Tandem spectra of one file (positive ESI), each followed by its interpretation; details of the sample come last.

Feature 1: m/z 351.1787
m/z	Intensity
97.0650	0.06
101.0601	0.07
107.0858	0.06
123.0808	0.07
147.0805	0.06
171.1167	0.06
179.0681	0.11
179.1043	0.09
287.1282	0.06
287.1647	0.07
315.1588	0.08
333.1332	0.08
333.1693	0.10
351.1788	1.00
Tentative composition C19H27O6+. A better scan would help confirm this. Elutes at 368 s.
Annotated peaks: 351.1788: C19H27O6+ (precursor); 333.1693: C19H25O5+ loss of H2O; 315.1588: C19H23O4+ loss of 2 H2O; 287.1647: C18H23O3+ loss of CH2O2 + H2O; 287.1282: C17H19O4+ loss of C2H8O2; 171.1167: C13H15+; 147.0805: C10H11O+; 123.0808: C8H11O+; 107.0858: C8H11+; 101.0601: C5H9O2+; 97.0650: C6H9O+

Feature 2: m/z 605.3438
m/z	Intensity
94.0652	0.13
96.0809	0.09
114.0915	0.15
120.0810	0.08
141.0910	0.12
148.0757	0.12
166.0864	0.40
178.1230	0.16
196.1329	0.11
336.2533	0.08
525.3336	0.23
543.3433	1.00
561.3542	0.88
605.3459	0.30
Tentative composition C32H49N2O9+. Elutes at 369 s.
Annotated peaks: 605.3459: C32H49N2O9+ (precursor); 561.3542: C31H49N2O7+ loss of CO2; 543.3433: C31H47N2O6+ loss of CH2O3; 525.3336: C31H45N2O5+ loss of CH4O4; 336.2533: C20H34NO3+; 196.1329: C11H18NO2+; 178.1230: C11H16NO+; 166.0864: C9H12NO2+; 148.0757: C9H10NO+; 141.0910: C8H13O2+; 120.0810: C8H10N+; 114.0915: C6H12NO+; 96.0809: C6H10N+; 94.0652: C6H8N+

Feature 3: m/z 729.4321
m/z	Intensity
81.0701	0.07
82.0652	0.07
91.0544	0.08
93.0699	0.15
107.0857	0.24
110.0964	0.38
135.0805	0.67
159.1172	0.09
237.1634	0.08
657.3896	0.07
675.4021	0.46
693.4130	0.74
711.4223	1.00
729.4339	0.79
C40H61N2O10+; most likely C40H60N2O10 as [M+H]+. No structure assigned. Elutes at 374 s.
Annotated peaks: 729.4339: C40H61N2O10+ (precursor); 711.4223: C40H59N2O9+ loss of H2O; 693.4130: C40H57N2O8+ loss of 2 H2O; 675.4021: C40H55N2O7+ loss of 3 H2O; 657.3896: C40H53N2O6+ loss of H8O4; 237.1634: C18H21+; 159.1172: C12H15+; 135.0805: C9H11O+; 110.0964: C7H12N+; 107.0857: C8H11+; 93.0699: C7H9+; 91.0544: C7H7+; 82.0652: C5H8N+; 81.0701: C6H9+

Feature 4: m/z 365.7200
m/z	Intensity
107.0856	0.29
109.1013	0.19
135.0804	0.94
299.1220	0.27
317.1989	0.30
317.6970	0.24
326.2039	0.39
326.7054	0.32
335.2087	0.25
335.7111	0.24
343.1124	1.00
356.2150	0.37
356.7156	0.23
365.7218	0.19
Small ions: 135.0804 C9H11O+, 109.1013 C8H13+, 107.0856 C8H11+. Elutes at 377 s.

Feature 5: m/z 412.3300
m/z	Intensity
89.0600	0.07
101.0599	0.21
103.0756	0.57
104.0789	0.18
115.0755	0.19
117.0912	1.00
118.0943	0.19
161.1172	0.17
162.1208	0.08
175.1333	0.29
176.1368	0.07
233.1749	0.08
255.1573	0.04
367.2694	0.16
Small ions: 161.1172 C8H17O3+, 117.0912 C6H13O2+, 115.0755 C6H11O2+, 103.0756 C5H11O2+, 101.0599 C5H9O2+, 89.0600 C4H9O2+. Elutes at 379 s.

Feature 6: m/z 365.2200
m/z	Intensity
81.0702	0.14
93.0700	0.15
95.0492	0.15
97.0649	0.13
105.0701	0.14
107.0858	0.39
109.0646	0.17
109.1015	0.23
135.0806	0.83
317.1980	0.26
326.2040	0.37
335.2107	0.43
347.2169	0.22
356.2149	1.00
Precursor loses CH2O to 335.2107. Small ions: 135.0806 C9H11O+, 109.1015 C8H13+, 109.0646 C7H9O+, 107.0858 C8H11+, 105.0701 C8H9+, 97.0649 C6H9O+, 95.0492 C6H7O+, 93.0700 C7H9+, 81.0702 C6H9+. Elutes at 380 s.

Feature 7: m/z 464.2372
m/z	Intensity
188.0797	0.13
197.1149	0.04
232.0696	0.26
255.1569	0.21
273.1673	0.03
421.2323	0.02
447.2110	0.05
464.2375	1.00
Tentative composition C21H35N3NaO7+. Elutes at 380 s.
Annotated peaks: 464.2375: C21H35N3NaO7+ (precursor); 447.2110: C21H32N2NaO7+ loss of NH3; 421.2323: C20H34N2NaO6+ loss of HNCO; 273.1673: C12H26NaO5+; 255.1569: C12H24NaO4+; 232.0696: C9H11N3NaO3+; 197.1149: C9H18NaO3+; 188.0797: C8H11N3NaO+

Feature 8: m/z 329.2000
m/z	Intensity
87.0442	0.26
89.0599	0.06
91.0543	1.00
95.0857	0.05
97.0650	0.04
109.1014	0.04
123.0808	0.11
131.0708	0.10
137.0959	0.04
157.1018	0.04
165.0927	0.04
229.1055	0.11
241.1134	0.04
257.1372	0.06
Small ions: 123.0808 C8H11O+, 91.0543 C7H7+, 89.0599 C4H9O2+, 87.0442 C4H7O2+. Possible markers: 91.0543 (benzyl or tropylium). Elutes at 382 s.

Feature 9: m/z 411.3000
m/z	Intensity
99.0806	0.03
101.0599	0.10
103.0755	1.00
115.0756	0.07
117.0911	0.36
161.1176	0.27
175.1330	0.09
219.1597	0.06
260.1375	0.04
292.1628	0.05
Candidate ion formulas, none certain: C26H39N2O2+ (60% of fragment height). Small ions: 161.1176 C8H17O3+, 117.0911 C6H13O2+, 115.0756 C6H11O2+, 103.0755 C5H11O2+, 101.0599 C5H9O2+. Elutes at 386 s.

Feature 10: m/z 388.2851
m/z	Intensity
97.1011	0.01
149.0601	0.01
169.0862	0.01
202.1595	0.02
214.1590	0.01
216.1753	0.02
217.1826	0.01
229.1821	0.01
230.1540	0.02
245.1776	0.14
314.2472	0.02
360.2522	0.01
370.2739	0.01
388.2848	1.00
Tentative composition C24H38NO3+. A better scan would help confirm this. Elutes at 387 s.
Annotated peaks: 388.2848: C24H38NO3+ (precursor); 314.2472: C21H32NO+ loss of C3H6O2; 245.1776: C16H23NO+•; 230.1540: C15H20NO+; 216.1753: C15H22N+; 214.1590: C15H20N+; 202.1595: C14H20N+; 169.0862: C9H13O3+; 149.0601: C9H9O2+; 97.1011: C7H13+

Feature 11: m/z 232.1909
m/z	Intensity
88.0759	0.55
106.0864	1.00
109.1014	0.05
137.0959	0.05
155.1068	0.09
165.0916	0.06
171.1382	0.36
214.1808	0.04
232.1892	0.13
[M+H]+ of C12H25NO3; best candidate, uncertain: N,N-bis(2-hydroxyethyl)octanamide, CCCCCCCC(=O)N(CCO)CCO. Likely class: Fatty Acyls. Elutes at 388 s.
Ranked candidates for C12H25NO3 [M+H]+: N,N-bis(2-hydroxyethyl)octanamide, CCCCCCCC(=O)N(CCO)CCO 0.61; other 0.39
Annotated peaks: 232.1892: C12H26NO3+ (precursor); 171.1382: C10H19O2+ loss of C2H7NO; 155.1068: C9H15O2+ loss of C3H11NO; 137.0959: C9H13O+ loss of C3H13NO2; 109.1014: C8H13+; 106.0864: C4H12NO2+; 88.0759: C4H10NO+

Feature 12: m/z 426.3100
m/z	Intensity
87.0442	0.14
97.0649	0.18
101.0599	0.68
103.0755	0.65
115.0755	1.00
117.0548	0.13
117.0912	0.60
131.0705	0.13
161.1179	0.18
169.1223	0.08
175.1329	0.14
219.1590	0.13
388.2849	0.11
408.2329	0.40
Small ions: 169.1223 C10H17O2+, 161.1179 C8H17O3+, 131.0705 C6H11O3+, 117.0912 C6H13O2+, 117.0548 C5H9O3+, 115.0755 C6H11O2+, 103.0755 C5H11O2+, 101.0599 C5H9O2+, 97.0649 C6H9O+, 87.0442 C4H7O2+. Elutes at 390 s.

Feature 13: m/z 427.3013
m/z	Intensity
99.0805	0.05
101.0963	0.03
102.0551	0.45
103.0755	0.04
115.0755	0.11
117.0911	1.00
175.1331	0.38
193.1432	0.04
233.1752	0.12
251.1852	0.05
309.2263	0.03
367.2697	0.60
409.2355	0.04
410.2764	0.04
Tentative composition C19H43N2O8+. Another ion of the same compound would help confirm this. Elutes at 391 s.
Annotated peaks: 410.2764: C19H40NO8+ loss of NH3; 367.2697: C18H39O7+ loss of CH4N2O; 251.1852: C12H27O5+; 233.1752: C12H25O4+; 175.1331: C9H19O3+; 117.0911: C6H13O2+; 115.0755: C6H11O2+; 102.0551: C4H8NO2+; 99.0805: C6H11O+

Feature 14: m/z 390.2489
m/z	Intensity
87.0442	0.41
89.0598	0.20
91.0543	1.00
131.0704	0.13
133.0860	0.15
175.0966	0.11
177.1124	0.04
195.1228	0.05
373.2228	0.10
[M+NH4]+ of C19H32O7, probably OCCOCCOCCOCCOCCOCCOCc1ccccc1. Elutes at 391 s.
Ranked candidates for C19H32O7 [M+NH4]+: OCCOCCOCCOCCOCCOCCOCc1ccccc1 0.74; other 0.26
Annotated peaks: 373.2228: C19H33O7+ loss of NH3; 195.1228: C8H19O5+ (piece *OCCOCCOCCOCCO); 177.1124: C8H17O4+ (piece *CCOCCOCCOCCO); 175.0966: C8H15O4+; 133.0860: C6H13O3+ (piece *CCOCCOCCO); 131.0704: C6H11O3+; 91.0543: C7H7+ benzyl/tropylium; 89.0598: C4H9O2+ (piece *CCOCCO); 87.0442: C4H7O2+

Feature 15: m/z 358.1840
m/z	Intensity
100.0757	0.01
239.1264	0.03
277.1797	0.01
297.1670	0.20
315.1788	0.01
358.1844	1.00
Candidate ion formulas, none certain: C15H29NNaO7+ (85% of fragment height); C21H28NO2S+ (70% of fragment height). Elutes at 392 s.

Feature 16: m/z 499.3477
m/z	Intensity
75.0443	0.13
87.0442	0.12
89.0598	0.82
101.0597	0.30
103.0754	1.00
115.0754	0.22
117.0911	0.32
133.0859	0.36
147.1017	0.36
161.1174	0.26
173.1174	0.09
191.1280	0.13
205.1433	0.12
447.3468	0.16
C24H51O10+; most likely C24H50O10 as [M+H]+. No structure assigned. Elutes at 392 s.
Annotated peaks: 205.1433: C10H21O4+; 191.1280: C9H19O4+; 173.1174: C9H17O3+; 161.1174: C8H17O3+; 147.1017: C7H15O3+; 133.0859: C6H13O3+; 117.0911: C6H13O2+; 115.0754: C6H11O2+; 103.0754: C5H11O2+; 101.0597: C5H9O2+; 89.0598: C4H9O2+; 87.0442: C4H7O2+; 75.0443: C3H7O2+

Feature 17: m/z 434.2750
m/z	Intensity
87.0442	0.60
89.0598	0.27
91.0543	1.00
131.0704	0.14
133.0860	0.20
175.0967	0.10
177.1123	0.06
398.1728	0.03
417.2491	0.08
[M+NH4]+ of C21H36O8, probably OCCOCCOCCOCCOCCOCCOCCOCc1ccccc1. Likely class: Benzene and substituted derivatives. Elutes at 399 s.
Ranked candidates for C21H36O8 [M+NH4]+: OCCOCCOCCOCCOCCOCCOCCOCc1ccccc1 0.74; other 0.26
Annotated peaks: 417.2491: C21H37O8+ loss of NH3; 177.1123: C8H17O4+ (piece *CCOCCOCCOCCO); 175.0967: C8H15O4+; 133.0860: C6H13O3+ (piece *CCOCCOCCO); 131.0704: C6H11O3+; 91.0543: C7H7+ benzyl/tropylium; 89.0598: C4H9O2+ (piece *CCOCCO); 87.0442: C4H7O2+

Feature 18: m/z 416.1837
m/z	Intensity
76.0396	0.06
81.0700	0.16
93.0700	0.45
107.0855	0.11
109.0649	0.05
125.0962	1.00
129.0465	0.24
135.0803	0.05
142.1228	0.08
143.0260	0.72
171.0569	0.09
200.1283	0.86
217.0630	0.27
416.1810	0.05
Candidate ion formulas, none certain: C19H31NO7P+ (95% of fragment height). Small ions: 142.1228 C8H16NO+, 125.0962 C8H13O+, 109.0649 C7H9O+, 107.0855 C8H11+, 93.0700 C7H9+, 81.0700 C6H9+, 76.0396 C2H6NO2+. Elutes at 401 s.

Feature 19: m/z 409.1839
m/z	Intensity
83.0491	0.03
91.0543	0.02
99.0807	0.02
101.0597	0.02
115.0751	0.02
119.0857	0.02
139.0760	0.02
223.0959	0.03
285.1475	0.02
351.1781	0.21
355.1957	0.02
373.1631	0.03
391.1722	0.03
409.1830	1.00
Tentative composition C19H30NaO8+. A better scan would help confirm this. Elutes at 403 s.
Annotated peaks: 409.1830: C19H30NaO8+ (precursor); 391.1722: C19H28NaO7+ loss of H2O; 351.1781: C17H28NaO6+ loss of C2H2O2; 223.0959: C12H15O4+; 139.0760: C8H11O2+; 119.0857: C9H11+; 115.0751: C6H11O2+; 101.0597: C5H9O2+; 99.0807: C6H11O+; 91.0543: C7H7+; 83.0491: C5H7O+

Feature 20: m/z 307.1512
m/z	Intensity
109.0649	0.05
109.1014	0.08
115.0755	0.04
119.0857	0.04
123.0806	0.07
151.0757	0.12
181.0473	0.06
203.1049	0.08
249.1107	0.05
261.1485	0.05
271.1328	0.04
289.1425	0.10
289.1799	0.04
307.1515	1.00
C15H24NaO5+; most likely C15H24O5 as [M+Na]+. No structure assigned. A better scan would help confirm this. Elutes at 406 s.
Annotated peaks: 307.1515: C15H24NaO5+ (precursor); 249.1107: C12H18NaO4+ loss of C3H6O; 203.1049: C11H16NaO2+; 181.0473: C7H10NaO4+; 151.0757: C9H11O2+; 123.0806: C8H11O+; 119.0857: C9H11+; 115.0755: C6H11O2+; 109.1014: C8H13+; 109.0649: C7H9O+

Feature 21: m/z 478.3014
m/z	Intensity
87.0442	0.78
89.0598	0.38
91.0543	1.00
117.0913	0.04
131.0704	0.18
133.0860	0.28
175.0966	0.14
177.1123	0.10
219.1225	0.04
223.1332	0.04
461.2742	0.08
[M+NH4]+ of C23H40O9; best candidate, uncertain: OCCOCCOCCOCCOCCOCCOCCOCCOCc1ccccc1. Likely class: Benzene and substituted derivatives. Elutes at 407 s.
Ranked candidates for C23H40O9 [M+NH4]+: OCCOCCOCCOCCOCCOCCOCCOCCOCc1ccccc1 0.63; OCCOCCOCCOCCOCCOCCOCCOCC(O)Cc1ccccc1 0.03; other 0.34
Annotated peaks: 461.2742: C23H41O9+ loss of NH3; 223.1332: C13H19O3+; 177.1123: C8H17O4+; 175.0966: C8H15O4+; 133.0860: C6H13O3+; 131.0704: C6H11O3+; 91.0543: C7H7+; 89.0598: C4H9O2+; 87.0442: C4H7O2+

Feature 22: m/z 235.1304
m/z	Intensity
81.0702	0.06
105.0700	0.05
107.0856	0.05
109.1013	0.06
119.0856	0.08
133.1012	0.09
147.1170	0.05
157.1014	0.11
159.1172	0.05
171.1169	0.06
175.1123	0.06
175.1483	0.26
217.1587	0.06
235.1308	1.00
Tentative composition C12H20NaO3+. Elutes at 409 s.
Annotated peaks: 235.1308: C12H20NaO3+ (precursor); 175.1123: C12H15O+ loss of H5NaO2; 159.1172: C12H15+ loss of H5NaO3; 157.1014: C12H13+ loss of H7NaO3; 147.1170: C11H15+ loss of CH5NaO3; 133.1012: C10H13+; 119.0856: C9H11+; 109.1013: C8H13+; 107.0856: C8H11+; 105.0700: C8H9+; 81.0702: C6H9+

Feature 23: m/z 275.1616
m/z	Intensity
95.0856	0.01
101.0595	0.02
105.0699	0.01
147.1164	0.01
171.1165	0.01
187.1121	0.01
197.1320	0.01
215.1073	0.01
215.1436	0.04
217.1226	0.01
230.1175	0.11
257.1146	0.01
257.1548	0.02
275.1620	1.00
Tentative composition C15H24NaO3+. A better scan would help confirm this. Elutes at 410 s.

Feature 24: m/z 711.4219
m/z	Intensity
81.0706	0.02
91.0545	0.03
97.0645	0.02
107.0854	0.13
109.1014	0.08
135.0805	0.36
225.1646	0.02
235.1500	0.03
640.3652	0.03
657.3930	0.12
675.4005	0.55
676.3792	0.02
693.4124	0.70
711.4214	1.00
Tentative composition C40H59N2O9+. Elutes at 411 s.
Annotated peaks: 711.4214: C40H59N2O9+ (precursor); 693.4124: C40H57N2O8+ loss of H2O; 675.4005: C40H55N2O7+ loss of 2 H2O; 135.0805: C9H11O+; 109.1014: C8H13+; 107.0854: C8H11+; 91.0545: C7H7+

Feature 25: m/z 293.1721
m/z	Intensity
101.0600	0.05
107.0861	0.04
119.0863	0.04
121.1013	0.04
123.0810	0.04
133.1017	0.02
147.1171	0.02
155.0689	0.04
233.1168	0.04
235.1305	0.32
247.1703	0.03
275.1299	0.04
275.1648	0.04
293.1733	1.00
Tentative composition C15H26NaO4+. Elutes at 411 s.
Annotated peaks: 293.1733: C15H26NaO4+ (precursor); 235.1305: C12H20NaO3+ loss of C3H6O; 155.0689: C6H12NaO3+; 147.1171: C11H15+; 133.1017: C10H13+; 123.0810: C8H11O+; 121.1013: C9H13+; 119.0863: C9H11+; 107.0861: C8H11+; 101.0600: C5H9O2+

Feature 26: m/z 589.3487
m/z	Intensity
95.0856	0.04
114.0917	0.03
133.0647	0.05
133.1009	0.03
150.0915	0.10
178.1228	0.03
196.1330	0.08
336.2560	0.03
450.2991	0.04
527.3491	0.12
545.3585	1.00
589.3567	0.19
Tentative composition C32H49N2O8+. Elutes at 412 s.
Annotated peaks: 545.3585: C31H49N2O6+ loss of CO2; 527.3491: C31H47N2O5+ loss of CH2O3; 196.1330: C11H18NO2+; 150.0915: C9H12NO+; 133.0647: C9H9O+

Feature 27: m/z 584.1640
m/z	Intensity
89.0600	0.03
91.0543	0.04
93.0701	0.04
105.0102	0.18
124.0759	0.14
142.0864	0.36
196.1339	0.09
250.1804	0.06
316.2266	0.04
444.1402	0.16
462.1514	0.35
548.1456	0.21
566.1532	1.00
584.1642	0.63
Precursor loses H2O to 566.1532. Small ions: 142.0864 C7H12NO2+, 124.0759 C7H10NO+. Elutes at 414 s.

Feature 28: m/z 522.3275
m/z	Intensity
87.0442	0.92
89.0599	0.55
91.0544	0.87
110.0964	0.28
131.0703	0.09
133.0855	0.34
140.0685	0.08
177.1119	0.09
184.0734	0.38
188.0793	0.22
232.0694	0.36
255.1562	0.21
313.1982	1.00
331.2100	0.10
Small ions: 131.0703 C6H11O3+, 110.0964 C7H12N+, 91.0544 C7H7+, 89.0599 C4H9O2+, 87.0442 C4H7O2+. Possible markers: 91.0544 (benzyl or tropylium), 89.0599 (polyethylene glycol unit). Elutes at 415 s.

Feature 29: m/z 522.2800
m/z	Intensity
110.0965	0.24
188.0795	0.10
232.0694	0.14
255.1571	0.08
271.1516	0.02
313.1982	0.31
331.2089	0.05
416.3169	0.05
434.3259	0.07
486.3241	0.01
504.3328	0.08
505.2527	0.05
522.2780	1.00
Candidate ion formulas, none certain: C24H41N3NaO8+ (79% of fragment height). Precursor loses NH3 to 505.2527. Small ions: 110.0965 C7H12N+. Elutes at 417 s.

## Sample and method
Organism: Pseudo-nitzschia subpacifica
Mass spectrometer: Q-Exactive
Material: culture dissolved organic matter
Extract: unfiltered
Data set: Pseudonitzschia Metabolomes
